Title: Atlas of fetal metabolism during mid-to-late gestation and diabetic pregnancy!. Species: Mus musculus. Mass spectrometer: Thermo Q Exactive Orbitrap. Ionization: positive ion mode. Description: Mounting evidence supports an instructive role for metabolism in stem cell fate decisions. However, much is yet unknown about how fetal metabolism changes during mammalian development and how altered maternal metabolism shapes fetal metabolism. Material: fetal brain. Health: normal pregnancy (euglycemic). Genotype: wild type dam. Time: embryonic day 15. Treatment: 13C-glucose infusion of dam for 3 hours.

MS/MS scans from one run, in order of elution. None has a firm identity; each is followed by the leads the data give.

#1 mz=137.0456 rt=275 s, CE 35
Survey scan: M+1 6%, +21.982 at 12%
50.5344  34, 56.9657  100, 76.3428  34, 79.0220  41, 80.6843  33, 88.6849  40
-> Best ion formula, uncertain: C5H5N4O+. A better scan would help confirm this. Much of the strong signal is not assigned to this ion.

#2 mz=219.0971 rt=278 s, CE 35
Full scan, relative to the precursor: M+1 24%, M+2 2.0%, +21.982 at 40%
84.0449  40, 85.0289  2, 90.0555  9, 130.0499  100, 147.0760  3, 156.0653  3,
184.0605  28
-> Mass differences fit H2O + NH3 to 184.0605. By mass alone: 130.0499 C5H8NO3+, 90.0555 C3H8NO2+, 84.0449 C4H6NO+. Possible markers: 84.0449 (glutamate or glutamine fragment).

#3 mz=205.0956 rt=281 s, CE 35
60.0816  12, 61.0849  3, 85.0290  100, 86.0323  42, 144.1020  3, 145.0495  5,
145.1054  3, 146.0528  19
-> By mass alone: 85.0290 C4H5O2+, 60.0816 C3H10N+. Possible markers: 85.0290 (the acylcarnitine marker). The spectrum may be mixed.

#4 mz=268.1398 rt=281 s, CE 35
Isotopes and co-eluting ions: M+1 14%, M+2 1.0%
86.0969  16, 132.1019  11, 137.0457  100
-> C11H18N5O3+; most likely C11H17N5O3 as [M+H]+. No structure assigned. Class: Carboxylic acids and derivatives. A better scan would help confirm this. Estimated probability 0.84.
Peaks:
86.0969 C5H12N+
132.1019 C6H14NO2+
137.0457 C5H5N4O+

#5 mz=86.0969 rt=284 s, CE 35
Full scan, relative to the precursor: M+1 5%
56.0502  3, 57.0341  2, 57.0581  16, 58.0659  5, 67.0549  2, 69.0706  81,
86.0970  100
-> Mass differences fit NH3 to 69.0706. By mass alone: 69.0706 C5H9+, 58.0659 C3H8N+.

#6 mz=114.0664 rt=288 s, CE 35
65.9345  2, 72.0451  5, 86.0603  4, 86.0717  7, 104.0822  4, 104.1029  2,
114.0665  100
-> Tentatively Creatinine, CN1CC(=O)NC1=N or a related isomer (C4H7N3O, [M+H]+).

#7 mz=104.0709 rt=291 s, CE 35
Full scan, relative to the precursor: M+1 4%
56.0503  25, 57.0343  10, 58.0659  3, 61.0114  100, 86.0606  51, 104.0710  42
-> Composition C4H10NO2+; not identified further.

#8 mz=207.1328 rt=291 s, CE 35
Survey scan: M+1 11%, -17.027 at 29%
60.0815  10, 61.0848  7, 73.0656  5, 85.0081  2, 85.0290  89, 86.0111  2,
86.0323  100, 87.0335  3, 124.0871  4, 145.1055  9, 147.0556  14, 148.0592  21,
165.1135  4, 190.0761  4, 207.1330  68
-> Best ion formula, uncertain: C8H19N2O4+. Another ion of the same compound would help confirm this.
